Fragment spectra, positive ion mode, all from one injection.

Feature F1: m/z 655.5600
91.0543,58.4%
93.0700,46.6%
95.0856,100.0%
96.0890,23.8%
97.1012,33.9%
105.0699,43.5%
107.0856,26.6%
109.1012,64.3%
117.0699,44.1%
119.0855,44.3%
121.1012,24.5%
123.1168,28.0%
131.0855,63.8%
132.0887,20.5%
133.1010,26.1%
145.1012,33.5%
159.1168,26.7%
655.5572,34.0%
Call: Formula candidates: C38H75N2O6+ (93% of fragment height). Assuming C38H75N2O6+: assigned ions: 159.1168 C12H15+, 145.1012 C11H13+, 133.1010 C10H13+, 131.0855 C10H11+, 123.1168 C9H15+, 121.1012 C9H13+, 119.0855 C9H11+, 117.0699 C9H9+, 109.1012 C8H13+, 107.0856 C8H11+, 105.0699 C8H9+, 97.1012 C7H13+, 95.0856 C7H11+, 93.0700 C7H9+, 91.0543 C7H7+. RT = 26.7 min

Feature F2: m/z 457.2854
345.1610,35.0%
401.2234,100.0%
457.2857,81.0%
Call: C28H42O3P+; most likely C28H41O3P as [M+H]+. No structure assigned. Confidence 0.71. RT = 26.8 min.
Structure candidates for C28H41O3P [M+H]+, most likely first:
- CC(C)(C)c1cc(C(C)(C)C)c2op(O)oc3c(C(C)(C)C)cc(C(C)(C)C)cc3c2c1, p=27%
- other, p=73%
Assigned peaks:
- 457.2857 = C28H42O3P+ precursor
- 401.2234 = C24H34O3P+
- 345.1610 = C20H26O3P+

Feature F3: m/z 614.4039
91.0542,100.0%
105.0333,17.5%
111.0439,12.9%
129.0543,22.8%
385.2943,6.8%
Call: C36H56NO7+; most likely C36H52O7 as [M+NH4]+. No structure assigned. Confidence 0.85. RT = 26.8 min.
Structure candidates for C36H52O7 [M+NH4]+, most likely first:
- CCCCCCCCCCCCCCCC(=O)OCC(O)C1OC(c2ccccc2)OC2COC(c3ccccc3)OC21, p=18%
- CC(C)CCCCCCCCCCCCC(=O)OCC(O)C1OC(c2ccccc2)OC2COC(c3ccccc3)OC21, p=10%
- other, p=72%
Assigned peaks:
- 385.2943 = C22H41O5+
- 129.0543 = C6H9O3+
- 111.0439 = C6H7O2+
- 105.0333 = C7H5O+
- 91.0542 = C7H7+

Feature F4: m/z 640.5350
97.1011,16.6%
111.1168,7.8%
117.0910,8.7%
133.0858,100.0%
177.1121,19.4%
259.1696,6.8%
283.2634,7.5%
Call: [M+NH4]+ of C34H70O9; a weak lead is CCCCCCCCCCCCCCCCCCOCCOCCOCCOCCOCCOCCOCCOCCO or something close to it. Likely class: Organooxygen compounds. Confidence 0.65. RT = 26.9 min.
Structure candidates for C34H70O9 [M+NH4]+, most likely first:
- CCCCCCCCCCCCCCCCCCOCCOCCOCCOCCOCCOCCOCCOCCO, p=65%
- other, p=35%
Assigned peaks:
- 283.2634 = C18H35O2+
- 259.1696 = C17H23O2+
- 117.0910 = C6H13O2+
- 111.1168 = C8H15+
- 97.1011 = C7H13+

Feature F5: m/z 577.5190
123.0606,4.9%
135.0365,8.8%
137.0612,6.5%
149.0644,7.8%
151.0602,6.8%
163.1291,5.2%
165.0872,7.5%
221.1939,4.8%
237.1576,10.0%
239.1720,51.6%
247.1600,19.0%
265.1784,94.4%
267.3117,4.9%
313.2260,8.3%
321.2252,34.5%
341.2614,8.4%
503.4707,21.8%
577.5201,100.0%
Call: The ion is C37H69O4+. This scan alone may not settle the call. RT = 26.9 min

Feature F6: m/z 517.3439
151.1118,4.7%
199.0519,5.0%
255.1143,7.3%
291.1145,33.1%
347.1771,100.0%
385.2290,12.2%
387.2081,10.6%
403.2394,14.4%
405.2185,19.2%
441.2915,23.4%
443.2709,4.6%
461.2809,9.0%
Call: Best ion formula, uncertain: C31H50O4P+. Confidence 0.55. RT = 27.0 min.
Assigned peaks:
- 461.2809 = C27H42O4P+
- 443.2709 = C27H40O3P+
- 405.2185 = C23H34O4P+
- 403.2394 = C24H36O3P+
- 387.2081 = C23H32O3P+
- 347.1771 = C20H28O3P+
- 291.1145 = C16H20O3P+
- 255.1143 = C13H20O3P+
- 199.0519 = C9H12O3P+
- 151.1118 = C10H15O+

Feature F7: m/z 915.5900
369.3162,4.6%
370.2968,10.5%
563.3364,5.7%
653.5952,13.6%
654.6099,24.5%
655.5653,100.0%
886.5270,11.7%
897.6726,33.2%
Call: Probably PI 40:4, C49H87O13P, as [M+H]+. This scan alone may not settle the call. Confidence 0.70. RT = 27.1 min.
Assigned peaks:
- 655.5653 = C43H75O4+
- 654.6099 = C48H78+•
- 369.3162 = C26H41O+

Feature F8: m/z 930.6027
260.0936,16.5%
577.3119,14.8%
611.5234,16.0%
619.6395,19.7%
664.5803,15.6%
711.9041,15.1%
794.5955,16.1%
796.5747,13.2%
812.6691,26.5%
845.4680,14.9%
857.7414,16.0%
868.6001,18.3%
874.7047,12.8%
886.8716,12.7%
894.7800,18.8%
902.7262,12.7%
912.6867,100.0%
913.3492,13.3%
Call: Best ion formula, uncertain: C49H89NO13P+. This scan alone may not settle the call. Much of the strong signal is not assigned to this ion. RT = 27.1 min

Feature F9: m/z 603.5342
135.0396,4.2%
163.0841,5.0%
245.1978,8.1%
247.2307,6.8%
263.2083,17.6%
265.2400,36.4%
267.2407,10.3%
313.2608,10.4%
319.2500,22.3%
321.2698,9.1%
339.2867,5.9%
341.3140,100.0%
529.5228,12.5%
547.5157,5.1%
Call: The ion is C39H71O4+. This scan alone may not settle the call. Much of the strong signal is not assigned to this ion. RT = 27.2 min

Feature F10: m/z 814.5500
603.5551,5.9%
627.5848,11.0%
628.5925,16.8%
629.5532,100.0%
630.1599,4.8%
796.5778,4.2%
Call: Best ion formula, uncertain: C44H79NO10P+. What was isolated is the M+2 isotope of that ion. RT = 27.3 min

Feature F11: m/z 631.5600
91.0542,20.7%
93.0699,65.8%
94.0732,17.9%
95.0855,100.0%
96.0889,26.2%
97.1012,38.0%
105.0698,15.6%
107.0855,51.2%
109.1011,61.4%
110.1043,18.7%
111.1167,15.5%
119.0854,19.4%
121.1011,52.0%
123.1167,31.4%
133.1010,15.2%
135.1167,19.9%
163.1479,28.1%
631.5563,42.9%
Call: Low-mass fragments fit 163.1479 C12H19+, 135.1167 C10H15+, 133.1010 C10H13+, 123.1167 C9H15+, 121.1011 C9H13+, 119.0854 C9H11+, 111.1167 C8H15+, 109.1011 C8H13+, 107.0855 C8H11+, 105.0698 C8H9+, 97.1012 C7H13+, 95.0855 C7H11+, 93.0699 C7H9+, 91.0542 C7H7+. Often a marker: 91.0542 (benzyl or tropylium); isomers are possible. Formula candidates: C36H75N2O6+ (80% of fragment height). RT = 27.3 min

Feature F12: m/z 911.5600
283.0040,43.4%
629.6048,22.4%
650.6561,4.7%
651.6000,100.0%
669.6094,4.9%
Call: Probably PI 38:3, C47H85O13P, as [M+Na]+. This scan alone may not settle the call. Confidence 0.73. RT = 27.3 min

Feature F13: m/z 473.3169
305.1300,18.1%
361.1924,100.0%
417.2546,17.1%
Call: Best ion formula, uncertain: C29H46O3P+. Confidence 0.72. RT = 27.5 min.
Structure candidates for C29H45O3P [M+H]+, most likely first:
- CC(C)(C)c1ccc(OP(C)(=O)Oc2ccc(C(C)(C)C)cc2C(C)(C)C)c(C(C)(C)C)c1, p=30%
- bis(2,4-ditert-butylphenyl) methyl phosphite, COP(Oc1ccc(C(C)(C)C)cc1C(C)(C)C)Oc1ccc(C(C)(C)C)cc1C(C)(C)C, p=11%
- Cc1cc(C(C)(C)C)c(OP(O)Oc2ccc(C(C)(C)C)cc2C(C)(C)C)c(C(C)(C)C)c1, p=4%
- Cc1cc(C(C)(C)C)cc(C(C)(C)C)c1OP(O)Oc1ccc(C(C)(C)C)cc1C(C)(C)C, p=3%
- other, p=52%
Assigned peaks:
- 417.2546 = C25H38O3P+
- 361.1924 = C21H30O3P+
- 305.1300 = C17H22O3P+

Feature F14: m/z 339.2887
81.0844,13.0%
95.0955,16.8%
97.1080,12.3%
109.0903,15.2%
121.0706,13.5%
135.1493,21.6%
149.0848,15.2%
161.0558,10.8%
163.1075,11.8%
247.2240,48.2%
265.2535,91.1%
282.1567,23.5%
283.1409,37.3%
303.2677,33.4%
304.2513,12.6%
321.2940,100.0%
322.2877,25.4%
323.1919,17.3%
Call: C21H39O3+; most likely C21H38O3 as [M+H]+. No structure assigned. Much of the strong signal is not assigned to this ion. RT = 27.5 min

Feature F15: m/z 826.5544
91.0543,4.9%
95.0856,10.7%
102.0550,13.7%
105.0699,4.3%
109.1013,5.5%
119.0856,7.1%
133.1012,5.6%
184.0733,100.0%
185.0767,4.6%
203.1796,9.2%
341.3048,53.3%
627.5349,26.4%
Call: C45H81NO10P+; most likely C45H80NO10P as [M+H]+. No structure assigned. This scan alone may not settle the call. Confidence 0.86. RT = 27.6 min.
Structure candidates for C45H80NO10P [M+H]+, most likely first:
- CCCCCC=CCC=CCC=CCC=CCCCC(=O)OC(COC(=O)CCCCCCCCCCCCCCCCC)COP(=O)(O)OCCNCC(=O)O, p=20%
- other, p=80%
Assigned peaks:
- 627.5349 = C41H71O4+
- 341.3048 = C21H41O3+
- 203.1796 = C15H23+
- 184.0733 = C5H15NO4P+
- 133.1012 = C10H13+
- 119.0856 = C9H11+
- 109.1013 = C8H13+
- 105.0699 = C8H9+
- 102.0550 = C4H8NO2+
- 95.0856 = C7H11+
- 91.0543 = C7H7+

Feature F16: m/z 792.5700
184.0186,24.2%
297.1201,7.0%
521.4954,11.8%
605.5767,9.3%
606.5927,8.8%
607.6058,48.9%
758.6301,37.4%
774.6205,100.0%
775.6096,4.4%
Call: Best ion formula, uncertain: C42H83NO10P+. This scan alone may not settle the call. Much of the strong signal is not assigned to this ion. RT = 27.8 min

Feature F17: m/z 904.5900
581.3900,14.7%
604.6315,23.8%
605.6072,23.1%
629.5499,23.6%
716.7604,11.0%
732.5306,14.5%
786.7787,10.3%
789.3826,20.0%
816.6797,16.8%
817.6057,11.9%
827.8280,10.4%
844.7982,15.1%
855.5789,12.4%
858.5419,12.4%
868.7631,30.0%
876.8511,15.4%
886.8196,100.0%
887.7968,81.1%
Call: Best ion formula, uncertain: C47H87NO13P+. Much of the strong signal is not assigned to this ion. RT = 27.8 min

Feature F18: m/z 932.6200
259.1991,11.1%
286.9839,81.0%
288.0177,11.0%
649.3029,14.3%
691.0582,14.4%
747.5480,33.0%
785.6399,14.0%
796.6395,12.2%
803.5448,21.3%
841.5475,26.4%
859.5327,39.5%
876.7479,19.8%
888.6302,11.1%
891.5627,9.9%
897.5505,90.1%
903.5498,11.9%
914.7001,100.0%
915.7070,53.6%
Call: Best ion formula, uncertain: C49H91NO13P+. RT = 27.9 min

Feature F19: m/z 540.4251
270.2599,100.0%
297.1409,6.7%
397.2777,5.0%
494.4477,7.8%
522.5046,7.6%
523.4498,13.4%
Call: Best ion formula, uncertain: C31H58NO6+. This scan alone may not settle the call. Much of the strong signal is not assigned to this ion. RT = 27.9 min

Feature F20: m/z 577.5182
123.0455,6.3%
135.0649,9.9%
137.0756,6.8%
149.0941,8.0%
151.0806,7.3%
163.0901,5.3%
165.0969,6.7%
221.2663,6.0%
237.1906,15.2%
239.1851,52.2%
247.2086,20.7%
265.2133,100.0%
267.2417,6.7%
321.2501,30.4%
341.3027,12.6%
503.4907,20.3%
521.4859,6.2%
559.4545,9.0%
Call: Best ion formula, uncertain: C37H69O4+. This scan alone may not settle the call. Much of the strong signal is not assigned to this ion. RT = 28.1 min

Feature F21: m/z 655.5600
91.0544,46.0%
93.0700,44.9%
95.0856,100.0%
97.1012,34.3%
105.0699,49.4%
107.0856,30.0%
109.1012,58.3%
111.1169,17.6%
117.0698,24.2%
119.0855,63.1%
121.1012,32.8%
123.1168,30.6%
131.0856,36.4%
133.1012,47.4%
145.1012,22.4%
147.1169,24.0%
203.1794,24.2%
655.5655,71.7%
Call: Low-mass fragments fit 147.1169 C11H15+, 145.1012 C11H13+, 133.1012 C10H13+, 131.0856 C10H11+, 123.1168 C9H15+, 121.1012 C9H13+, 119.0855 C9H11+, 117.0698 C9H9+, 111.1169 C8H15+, 109.1012 C8H13+, 107.0856 C8H11+, 105.0699 C8H9+, 97.1012 C7H13+, 95.0856 C7H11+, 93.0700 C7H9+, 91.0544 C7H7+. Often a marker: 91.0544 (benzyl or tropylium); isomers are possible. RT = 28.1 min

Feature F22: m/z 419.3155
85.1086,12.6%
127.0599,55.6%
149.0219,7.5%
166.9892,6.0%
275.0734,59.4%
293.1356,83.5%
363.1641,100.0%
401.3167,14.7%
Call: The ion is C26H43O4+. This scan alone may not settle the call. Much of the strong signal is not assigned to this ion. RT = 28.1 min

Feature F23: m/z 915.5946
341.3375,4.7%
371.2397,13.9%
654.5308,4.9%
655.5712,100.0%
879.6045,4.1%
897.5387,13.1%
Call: Best ion formula, uncertain: C49H88O13P+. This scan alone may not settle the call. RT = 28.1 min

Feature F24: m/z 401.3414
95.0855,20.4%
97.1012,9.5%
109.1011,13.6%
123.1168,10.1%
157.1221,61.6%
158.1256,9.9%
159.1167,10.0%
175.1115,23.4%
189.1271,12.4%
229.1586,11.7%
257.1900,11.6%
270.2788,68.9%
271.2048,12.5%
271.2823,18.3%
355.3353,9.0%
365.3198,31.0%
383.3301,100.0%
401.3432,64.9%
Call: C27H45O2+; most likely C27H44O2 as [M+H]+. No structure assigned. Confidence 0.82. RT = 28.1 min.
Structure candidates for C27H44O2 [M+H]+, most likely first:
- CC(C)CCCC(C)C1CCC2C3CC(O)C4=CC(=O)CCC4(C)C3CCC12C, p=7%
- 7-Oxocholesterol, CC(C)CCCC(C)C1CCC2C3C(=O)C=C4CC(O)CCC4(C)C3CCC12C, p=5%
- 7-Dehydrocholesterol 5,6-oxide, CC(C)CCCC(C)C1CCC2C3=CC4OC45CC(O)CCC5(C)C3CCC21C, p=4%
- other, p=84%
Assigned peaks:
- 401.3432 = C27H45O2+ precursor
- 383.3301 = C27H43O+
- 365.3198 = C27H41+
- 355.3353 = C26H43+
- 271.2048 = C19H27O+
- 257.1900 = C18H25O+
- 229.1586 = C16H21O+
- 189.1271 = C13H17O+
- 175.1115 = C12H15O+
- 159.1167 = C12H15+
- 157.1221 = C9H17O2+
- 123.1168 = C9H15+
- 109.1011 = C8H13+
- 97.1012 = C7H13+
- 95.0855 = C7H11+

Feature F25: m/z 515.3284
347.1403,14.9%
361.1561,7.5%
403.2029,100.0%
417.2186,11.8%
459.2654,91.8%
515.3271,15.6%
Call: C31H48O4P+; most likely C31H47O4P as [M+H]+. No structure assigned. Confidence 0.85. RT = 28.2 min.
Assigned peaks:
- 515.3271 = C31H48O4P+ precursor
- 459.2654 = C27H40O4P+
- 417.2186 = C24H34O4P+
- 403.2029 = C23H32O4P+
- 361.1561 = C20H26O4P+
- 347.1403 = C19H24O4P+

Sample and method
Organism or sample type: Homo sapiens
MS platform: LTQ Orbitrap Velos
Preparation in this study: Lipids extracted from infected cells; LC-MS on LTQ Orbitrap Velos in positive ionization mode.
Time: 24 h post-infection
Treatment: icSARS-CoV delta ORF6 mutant infection
Dose: MOI 5
Method: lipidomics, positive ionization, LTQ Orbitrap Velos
Strain: 2B4
Material: cells
Dataset: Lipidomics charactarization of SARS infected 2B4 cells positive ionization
Keywords: proteomics
MassIVE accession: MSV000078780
